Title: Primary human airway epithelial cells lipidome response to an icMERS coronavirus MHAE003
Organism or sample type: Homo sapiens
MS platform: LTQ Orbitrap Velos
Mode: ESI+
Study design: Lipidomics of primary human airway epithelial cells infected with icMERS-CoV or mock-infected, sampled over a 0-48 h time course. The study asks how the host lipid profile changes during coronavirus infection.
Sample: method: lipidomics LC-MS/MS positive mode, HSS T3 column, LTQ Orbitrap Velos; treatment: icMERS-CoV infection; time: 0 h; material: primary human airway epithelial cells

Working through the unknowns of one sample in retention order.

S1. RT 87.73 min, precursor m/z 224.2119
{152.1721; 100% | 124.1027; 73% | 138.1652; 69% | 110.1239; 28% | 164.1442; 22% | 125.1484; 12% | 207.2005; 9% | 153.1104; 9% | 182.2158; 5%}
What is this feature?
Ion formula C13H26N3+; adduct and structure open. This scan alone may not settle the call. Much of the strong signal is not assigned to this ion.

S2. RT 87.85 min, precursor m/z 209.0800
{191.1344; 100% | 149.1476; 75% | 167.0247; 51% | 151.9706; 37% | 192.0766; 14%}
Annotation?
Tentative composition C11H13O4+. Much of the strong signal is not assigned to this ion.

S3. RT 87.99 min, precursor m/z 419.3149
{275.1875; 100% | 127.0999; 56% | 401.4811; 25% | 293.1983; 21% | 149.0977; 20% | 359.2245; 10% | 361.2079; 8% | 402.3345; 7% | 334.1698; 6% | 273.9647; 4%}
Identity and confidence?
Tentative composition C26H43O4+. Much of the strong signal is not assigned to this ion.

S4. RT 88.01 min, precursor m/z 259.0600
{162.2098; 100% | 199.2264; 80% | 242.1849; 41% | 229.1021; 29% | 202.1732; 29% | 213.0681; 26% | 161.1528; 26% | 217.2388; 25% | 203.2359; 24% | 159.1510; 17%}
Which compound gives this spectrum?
Ion formula C14H11O5+; adduct and structure open. This scan alone may not settle the call. Much of the strong signal is not assigned to this ion.

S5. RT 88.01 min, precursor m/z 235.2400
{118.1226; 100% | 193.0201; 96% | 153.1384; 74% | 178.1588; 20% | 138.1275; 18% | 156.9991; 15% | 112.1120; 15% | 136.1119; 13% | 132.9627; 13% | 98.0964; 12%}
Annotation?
Possibly a dimer of the ion at 118.1226.

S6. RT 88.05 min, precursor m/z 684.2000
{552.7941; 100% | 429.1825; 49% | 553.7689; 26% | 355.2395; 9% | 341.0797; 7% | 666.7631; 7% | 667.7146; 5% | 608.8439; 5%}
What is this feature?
Likely siloxane background ion. This scan alone may not settle the call.

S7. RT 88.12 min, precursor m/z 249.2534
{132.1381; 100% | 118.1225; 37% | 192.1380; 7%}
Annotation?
Small ions: 132.1381 C7H18NO+, 118.1225 C6H16NO+.

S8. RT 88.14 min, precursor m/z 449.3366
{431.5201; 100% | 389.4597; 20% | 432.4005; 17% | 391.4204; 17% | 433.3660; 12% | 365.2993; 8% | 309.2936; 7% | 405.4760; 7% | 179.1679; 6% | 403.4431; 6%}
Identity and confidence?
Tentative composition C26H45N2O4+. This scan alone may not settle the call. Much of the strong signal is not assigned to this ion.
